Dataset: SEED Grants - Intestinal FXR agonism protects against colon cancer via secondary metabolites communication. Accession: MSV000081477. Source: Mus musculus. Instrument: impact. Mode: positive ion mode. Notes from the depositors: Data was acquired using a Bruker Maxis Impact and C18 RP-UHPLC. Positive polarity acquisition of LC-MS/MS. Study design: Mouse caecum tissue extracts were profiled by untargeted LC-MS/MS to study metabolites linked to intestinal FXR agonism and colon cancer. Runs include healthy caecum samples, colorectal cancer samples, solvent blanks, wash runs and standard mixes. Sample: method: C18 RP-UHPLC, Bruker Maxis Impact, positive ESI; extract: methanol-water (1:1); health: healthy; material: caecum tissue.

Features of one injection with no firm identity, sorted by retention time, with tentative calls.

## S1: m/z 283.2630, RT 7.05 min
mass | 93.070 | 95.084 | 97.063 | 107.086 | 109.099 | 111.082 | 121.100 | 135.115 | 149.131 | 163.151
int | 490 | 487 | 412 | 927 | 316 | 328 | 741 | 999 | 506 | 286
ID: Ion formula C18H35O2+; adduct and structure open. Another ion of the same compound would help confirm this.

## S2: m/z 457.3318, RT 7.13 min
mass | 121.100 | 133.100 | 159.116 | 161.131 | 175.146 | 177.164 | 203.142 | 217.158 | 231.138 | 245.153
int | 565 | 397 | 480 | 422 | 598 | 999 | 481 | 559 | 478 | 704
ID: C29H45O4+; most likely C29H44O4 as [M+H]+. No structure assigned.

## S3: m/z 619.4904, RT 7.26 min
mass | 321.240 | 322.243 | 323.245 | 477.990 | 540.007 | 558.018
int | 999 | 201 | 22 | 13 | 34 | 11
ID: Ion formula probably C36H68NaO6+.

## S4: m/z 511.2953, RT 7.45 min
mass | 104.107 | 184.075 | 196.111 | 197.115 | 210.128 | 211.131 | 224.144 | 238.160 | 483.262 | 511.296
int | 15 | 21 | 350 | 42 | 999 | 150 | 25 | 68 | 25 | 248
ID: [M+H]+ of C33H38N2O3; best candidate, uncertain: CCOC(=O)C=Cc1cccc(N(Cc2ccc(-c3ccc(N(C)C)cc3)cc2)C(=O)C2CCCCC2)c1.
Chance of each structure for C33H38N2O3 [M+H]+: CCOC(=O)C=Cc1cccc(N(Cc2ccc(-c3ccc(N(C)C)cc3)cc2)C(=O)C2CCCCC2)c1: 0.53; not listed: 0.47

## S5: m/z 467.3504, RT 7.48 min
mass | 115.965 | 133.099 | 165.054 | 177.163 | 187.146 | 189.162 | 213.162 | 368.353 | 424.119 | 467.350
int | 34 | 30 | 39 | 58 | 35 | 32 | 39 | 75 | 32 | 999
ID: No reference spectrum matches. No confident formula.

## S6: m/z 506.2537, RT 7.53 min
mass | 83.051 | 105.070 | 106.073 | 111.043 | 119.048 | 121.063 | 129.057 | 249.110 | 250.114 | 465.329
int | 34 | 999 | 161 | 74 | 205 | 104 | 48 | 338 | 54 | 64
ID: [M+NH4]+ of C30H32O6; a weak lead is Cc1ccc(C2OCC(C3OC(c4ccc(C)cc4)OC4COC(c5ccc(C)cc5)OC43)O2)cc1 or something close to it.
Chance of each structure for C30H32O6 [M+NH4]+: Cc1ccc(C2OCC(C3OC(c4ccc(C)cc4)OC4COC(c5ccc(C)cc5)OC43)O2)cc1: 0.19; not listed: 0.81

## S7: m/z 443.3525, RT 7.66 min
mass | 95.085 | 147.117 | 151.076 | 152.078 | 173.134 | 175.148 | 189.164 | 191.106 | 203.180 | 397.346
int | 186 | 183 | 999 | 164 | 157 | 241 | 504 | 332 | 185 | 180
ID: Ion formula C29H47O3+; adduct and structure open. A better scan would help confirm this.

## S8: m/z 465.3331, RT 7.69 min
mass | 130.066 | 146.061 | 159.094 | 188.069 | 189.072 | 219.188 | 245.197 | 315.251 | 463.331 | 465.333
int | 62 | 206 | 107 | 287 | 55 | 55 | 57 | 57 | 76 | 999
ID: Ion formula probably C29H46NaO3+. A better scan would help confirm this.

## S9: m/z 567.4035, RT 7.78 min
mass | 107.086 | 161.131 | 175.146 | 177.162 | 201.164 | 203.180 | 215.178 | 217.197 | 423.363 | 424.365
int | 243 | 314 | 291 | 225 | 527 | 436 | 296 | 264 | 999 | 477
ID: Ion formula probably C36H55O5+.
Chance of each structure for C36H56O6 [M+H-H2O]+: CC1=C(O)C(=O)CC(OC2CC(C)(C)CC3C4=CCC5C6(C)CCC(O)C(C)(CO)C6CCC5(C)C4(C)CCC23C)O1: 0.14; not listed: 0.86

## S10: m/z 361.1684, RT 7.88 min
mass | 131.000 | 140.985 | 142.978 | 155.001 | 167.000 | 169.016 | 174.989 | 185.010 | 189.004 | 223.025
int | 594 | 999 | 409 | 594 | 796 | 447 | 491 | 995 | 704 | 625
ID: Reads as metal adduct ion.

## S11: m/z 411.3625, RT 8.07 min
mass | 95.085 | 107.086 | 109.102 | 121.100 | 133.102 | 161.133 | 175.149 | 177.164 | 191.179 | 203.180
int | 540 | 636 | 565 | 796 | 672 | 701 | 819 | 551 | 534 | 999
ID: Ion formula C29H47O+; adduct and structure open. A better scan would help confirm this.

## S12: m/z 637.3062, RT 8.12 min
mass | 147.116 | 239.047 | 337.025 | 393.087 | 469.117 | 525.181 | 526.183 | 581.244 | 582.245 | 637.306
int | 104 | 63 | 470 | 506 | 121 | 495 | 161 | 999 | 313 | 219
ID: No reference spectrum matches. No confident formula. Losses from the precursor: C4H8 to 581.244. Fragments with one fitting formula: 147.116 C11H15+.

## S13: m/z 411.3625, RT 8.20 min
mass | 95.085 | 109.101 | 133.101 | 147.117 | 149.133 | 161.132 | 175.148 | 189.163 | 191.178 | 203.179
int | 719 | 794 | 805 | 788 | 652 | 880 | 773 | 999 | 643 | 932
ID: C29H47O+; most likely C29H46O as [M+H]+. No structure assigned.
Chance of each structure for C29H46O [M+H]+: CC1(C)CCC2CCC3(C)C(=CCC4C5(C)CCC(=O)C(C)(C)C5CCC43C)C2C1: 0.29; CC1CCC2(C)CCC3(C)C(=CCC4C5(C)CCC(=O)C(C)C5CCC43C)C2C1C: 0.03; not listed: 0.68

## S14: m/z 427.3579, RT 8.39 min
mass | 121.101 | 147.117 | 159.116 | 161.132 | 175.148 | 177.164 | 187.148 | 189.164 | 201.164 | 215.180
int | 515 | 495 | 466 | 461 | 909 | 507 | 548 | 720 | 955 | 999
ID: Ion formula C29H47O2+; adduct and structure open.

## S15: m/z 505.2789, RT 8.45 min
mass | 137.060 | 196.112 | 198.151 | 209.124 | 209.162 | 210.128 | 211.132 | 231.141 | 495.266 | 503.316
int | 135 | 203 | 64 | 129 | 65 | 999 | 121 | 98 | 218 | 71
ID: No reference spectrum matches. No confident formula.

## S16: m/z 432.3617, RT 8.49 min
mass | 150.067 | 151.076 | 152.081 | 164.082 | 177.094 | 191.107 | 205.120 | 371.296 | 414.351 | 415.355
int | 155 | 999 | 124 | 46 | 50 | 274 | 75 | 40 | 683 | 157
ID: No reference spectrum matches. No confident formula. Losses from the precursor: H2O to 414.351. Fragments with one fitting formula: 151.076 C9H11O2+.

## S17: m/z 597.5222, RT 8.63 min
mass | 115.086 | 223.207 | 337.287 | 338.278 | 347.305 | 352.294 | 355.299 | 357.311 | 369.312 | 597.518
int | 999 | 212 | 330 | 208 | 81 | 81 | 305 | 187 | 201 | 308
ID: Ion formula C35H69N2O5+; adduct and structure open. A better scan would help confirm this.

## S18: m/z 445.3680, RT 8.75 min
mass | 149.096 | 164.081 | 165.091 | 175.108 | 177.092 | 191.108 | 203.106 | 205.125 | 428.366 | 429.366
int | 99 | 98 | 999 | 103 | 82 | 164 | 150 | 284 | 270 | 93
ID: Ion formula C29H49O3+; adduct and structure open. A better scan would help confirm this.

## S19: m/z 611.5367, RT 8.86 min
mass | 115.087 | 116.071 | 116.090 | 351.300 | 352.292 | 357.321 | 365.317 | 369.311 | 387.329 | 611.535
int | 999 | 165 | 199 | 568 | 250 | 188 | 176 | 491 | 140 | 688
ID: Likely NAOrn 15:0/16:0, CCCCCCCCCCCCCCC(=O)OC(CCCCCCCC)CCCCCCC(=O)NC(CCCN)C(=O)O or a close isomer (C36H70N2O5, [M+H]+). Likely class: Carboxylic acids and derivatives.

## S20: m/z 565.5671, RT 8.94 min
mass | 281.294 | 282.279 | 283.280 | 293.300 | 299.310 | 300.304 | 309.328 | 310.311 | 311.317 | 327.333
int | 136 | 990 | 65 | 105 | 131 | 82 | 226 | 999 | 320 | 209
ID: Likely N-[2-(hexadecanoylamino)ethyl]octadecanamide, CCCCCCCCCCCCCCCCCC(=O)NCCNC(=O)CCCCCCCCCCCCCCC or a close isomer (C36H72N2O2, [M+H]+). A better scan would help confirm this.
Chance of each structure for C36H72N2O2 [M+H]+: N-[2-(hexadecanoylamino)ethyl]octadecanamide, CCCCCCCCCCCCCCCCCC(=O)NCCNC(=O)CCCCCCCCCCCCCCC: 0.74; not listed: 0.26

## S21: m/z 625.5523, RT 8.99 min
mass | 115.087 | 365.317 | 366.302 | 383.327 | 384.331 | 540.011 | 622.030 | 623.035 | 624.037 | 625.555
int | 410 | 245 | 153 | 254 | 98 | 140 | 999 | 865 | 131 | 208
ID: Ion formula C37H73N2O5+; adduct and structure open. Much of the strong signal is not assigned to this ion.

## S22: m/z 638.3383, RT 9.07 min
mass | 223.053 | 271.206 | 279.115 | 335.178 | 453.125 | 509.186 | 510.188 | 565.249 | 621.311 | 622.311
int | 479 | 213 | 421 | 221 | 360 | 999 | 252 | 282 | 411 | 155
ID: Ion formula C33H54NO7P2+; adduct and structure open.

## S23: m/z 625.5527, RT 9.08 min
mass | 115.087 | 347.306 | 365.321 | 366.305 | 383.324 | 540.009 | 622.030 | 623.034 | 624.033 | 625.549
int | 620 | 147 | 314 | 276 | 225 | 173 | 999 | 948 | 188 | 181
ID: Ion formula C37H73N2O5+; adduct and structure open. Much of the strong signal is not assigned to this ion.

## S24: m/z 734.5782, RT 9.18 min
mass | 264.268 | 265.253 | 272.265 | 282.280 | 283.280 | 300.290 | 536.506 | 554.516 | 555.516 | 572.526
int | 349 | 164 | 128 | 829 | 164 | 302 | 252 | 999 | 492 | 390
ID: Ion formula C40H80NO10+; adduct and structure open. A better scan would help confirm this.

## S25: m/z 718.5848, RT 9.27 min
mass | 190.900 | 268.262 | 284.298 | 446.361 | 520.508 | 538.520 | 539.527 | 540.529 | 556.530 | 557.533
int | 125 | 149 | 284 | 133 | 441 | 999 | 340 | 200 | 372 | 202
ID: Ion formula probably C40H80NO9+.

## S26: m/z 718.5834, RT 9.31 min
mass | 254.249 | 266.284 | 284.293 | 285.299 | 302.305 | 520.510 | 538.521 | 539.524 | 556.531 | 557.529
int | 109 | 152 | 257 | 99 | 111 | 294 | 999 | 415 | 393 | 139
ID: Ion formula C40H80NO9+; adduct and structure open.

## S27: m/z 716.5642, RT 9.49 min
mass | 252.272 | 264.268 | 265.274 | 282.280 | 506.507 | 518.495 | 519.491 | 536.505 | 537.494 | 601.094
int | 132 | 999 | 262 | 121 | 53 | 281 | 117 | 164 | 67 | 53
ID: Probably HexCer 34:1;O3, C40H77NO9, as [M+H]+. A better scan would help confirm this.

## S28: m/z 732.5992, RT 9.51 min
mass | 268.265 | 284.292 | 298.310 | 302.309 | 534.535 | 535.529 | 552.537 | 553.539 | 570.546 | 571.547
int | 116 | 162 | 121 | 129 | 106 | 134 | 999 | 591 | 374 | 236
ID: Ion formula probably C41H82NO9+. A better scan would help confirm this.

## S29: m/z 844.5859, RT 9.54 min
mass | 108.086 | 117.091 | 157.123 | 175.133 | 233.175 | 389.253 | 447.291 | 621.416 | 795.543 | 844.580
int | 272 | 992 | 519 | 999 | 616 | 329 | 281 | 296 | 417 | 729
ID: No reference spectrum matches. No confident formula. Fragments with one fitting formula: 117.091 C6H13O2+.

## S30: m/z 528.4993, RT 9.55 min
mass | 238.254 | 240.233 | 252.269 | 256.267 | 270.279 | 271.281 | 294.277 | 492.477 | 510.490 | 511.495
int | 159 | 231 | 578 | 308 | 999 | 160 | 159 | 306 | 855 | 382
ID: Ion formula probably C32H66NO4+. A better scan would help confirm this.

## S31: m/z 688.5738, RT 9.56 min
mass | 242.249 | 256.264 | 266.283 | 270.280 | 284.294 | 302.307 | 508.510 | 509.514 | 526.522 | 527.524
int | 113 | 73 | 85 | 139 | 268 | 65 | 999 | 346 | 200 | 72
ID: Ion formula C39H78NO8+; adduct and structure open. A better scan would help confirm this.

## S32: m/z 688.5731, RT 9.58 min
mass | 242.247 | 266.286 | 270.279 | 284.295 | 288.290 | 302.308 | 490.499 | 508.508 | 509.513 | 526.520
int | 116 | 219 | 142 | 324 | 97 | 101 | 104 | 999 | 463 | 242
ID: A weak lead: HexCer 33:0;O2, C39H77NO8, [M+H]+.

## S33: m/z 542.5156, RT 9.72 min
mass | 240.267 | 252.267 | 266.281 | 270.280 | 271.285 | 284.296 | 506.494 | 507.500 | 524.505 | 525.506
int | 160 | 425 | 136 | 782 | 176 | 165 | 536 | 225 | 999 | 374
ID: Ion formula probably C33H68NO4+. A better scan would help confirm this.

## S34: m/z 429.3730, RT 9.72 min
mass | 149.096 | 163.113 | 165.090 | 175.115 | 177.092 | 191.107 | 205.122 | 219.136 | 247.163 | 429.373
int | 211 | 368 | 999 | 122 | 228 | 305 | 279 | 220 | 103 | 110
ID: Ion formula C29H49O2+; adduct and structure open. A better scan would help confirm this.
